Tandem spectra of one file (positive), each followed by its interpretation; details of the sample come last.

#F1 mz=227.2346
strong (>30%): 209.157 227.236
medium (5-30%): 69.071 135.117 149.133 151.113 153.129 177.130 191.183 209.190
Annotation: Tentative composition C15H31O+. Retention 1499 s.

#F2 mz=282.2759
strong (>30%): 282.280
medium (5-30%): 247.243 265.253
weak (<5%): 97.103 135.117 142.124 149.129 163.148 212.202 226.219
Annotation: Tentatively the lipid FA 18:1 amide (C18H35NO, [M+H]+). Retention 1415 s.
Peak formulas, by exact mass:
  282.280: C18H36NO+ (precursor)
  265.253: C18H33O+ (NH3 lost)
  247.243: C18H31+ (H2O + NH3 lost)
  226.219: C14H28NO+ (C4H8 lost)
  212.202: C13H26NO+ (C5H10 lost)
  142.124: C8H16NO+
  135.117: C10H15+
  97.103: C7H13+

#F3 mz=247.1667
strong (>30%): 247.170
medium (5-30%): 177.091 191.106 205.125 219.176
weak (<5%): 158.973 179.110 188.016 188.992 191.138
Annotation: Tentative composition C16H23O2+. Retention 1386 s.
Peak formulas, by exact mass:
  247.170: C16H23O2+ (precursor)
  219.176: C15H23O+ (CO lost)
  205.125: C13H17O2+ (C3H6 lost)
  191.106: C12H15O2+ (C4H8 lost)
  177.091: C11H13O2+ (C5H10 lost)

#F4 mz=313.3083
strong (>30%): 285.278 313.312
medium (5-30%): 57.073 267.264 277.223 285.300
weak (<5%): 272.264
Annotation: Tentative composition C20H41O2+. A better scan would help confirm this. Retention 1522 s.
Possible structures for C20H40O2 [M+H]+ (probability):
  14% ethyl stearate, CCCCCCCCCCCCCCCCCC(=O)OCC
  86% none of these
Peak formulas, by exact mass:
  313.312: C20H41O2+ (precursor)
  285.278: C18H37O2+ (C2H4 lost)

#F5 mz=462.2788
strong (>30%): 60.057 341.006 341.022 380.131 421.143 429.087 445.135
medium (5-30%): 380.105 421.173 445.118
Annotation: Reads as siloxane background ion. Retention 1400 s.

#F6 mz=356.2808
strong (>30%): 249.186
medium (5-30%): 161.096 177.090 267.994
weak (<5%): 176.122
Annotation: Tentative composition C20H38NO4+. A better scan would help confirm this. Much of the strong signal is not assigned to this ion. Retention 1513 s.

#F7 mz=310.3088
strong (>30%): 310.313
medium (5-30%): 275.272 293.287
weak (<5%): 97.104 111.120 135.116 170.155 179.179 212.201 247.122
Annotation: Likely formula C20H39NO ([M+H]+, ion C20H40NO+). Retention 1482 s.
Peak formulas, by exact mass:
  310.313: C20H40NO+ (precursor)
  293.287: C20H37O+ (NH3 lost)
  275.272: C20H35+ (H2O + NH3 lost)
  212.201: C13H26NO+ (C7H14 lost)
  179.179: C13H23+
  170.155: C10H20NO+
  135.116: C10H15+

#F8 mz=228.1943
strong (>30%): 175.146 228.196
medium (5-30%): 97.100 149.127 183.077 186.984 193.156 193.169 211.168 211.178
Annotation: Ion formula C13H26NO2+; adduct and structure open. Retention 1468 s.

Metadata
MS platform: TripleTOF 5600
Run details: treatment: 1 M NaCl (optimal); material: culture medium; method: TripleTOF 5600+ positive, Phenyl-Hexyl nanoLC; run type: medium control
Title: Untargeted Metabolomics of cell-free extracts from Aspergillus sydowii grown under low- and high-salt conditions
